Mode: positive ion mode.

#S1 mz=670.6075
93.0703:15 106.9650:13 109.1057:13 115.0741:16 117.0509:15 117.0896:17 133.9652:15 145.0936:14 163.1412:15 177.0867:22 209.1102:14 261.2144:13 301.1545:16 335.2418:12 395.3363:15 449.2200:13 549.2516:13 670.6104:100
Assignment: Tentative composition C42H81NNaO3+. Another ion of the same compound would help confirm this. Observed at 607 s.

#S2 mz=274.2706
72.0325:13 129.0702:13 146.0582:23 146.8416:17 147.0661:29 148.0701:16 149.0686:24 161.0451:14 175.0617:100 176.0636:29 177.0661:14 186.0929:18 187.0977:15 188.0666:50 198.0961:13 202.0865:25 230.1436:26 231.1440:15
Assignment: No confident match or formula. Observed at 694 s.

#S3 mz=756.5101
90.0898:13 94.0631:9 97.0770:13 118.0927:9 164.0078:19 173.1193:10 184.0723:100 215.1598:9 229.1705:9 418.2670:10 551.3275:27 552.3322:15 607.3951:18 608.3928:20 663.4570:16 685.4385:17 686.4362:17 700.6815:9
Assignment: A weak lead: PS 35:2, C41H76NO10P, [M+H-H2O]+. This scan alone may not settle the call. Estimated probability 0.62. Observed at 782 s.
Peaks: 686.4362 = C36H65NO9P+; 685.4385 = C37H66O9P+; 663.4570 = C35H68O9P+; 608.3928 = C30H59NO9P+; 607.3951 = C31H60O9P+; 552.3322 = C26H51NO9P+; 418.2670 = C21H41NO5P+; 90.0898 = C4H12NO+

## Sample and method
Source given for the study: Homo sapiens
Acquired on: maXis
Preparation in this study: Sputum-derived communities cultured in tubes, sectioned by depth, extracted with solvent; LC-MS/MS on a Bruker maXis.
Treatment: untreated
Material: sputum culture section
Study: 3D WinCF Tubes
MassIVE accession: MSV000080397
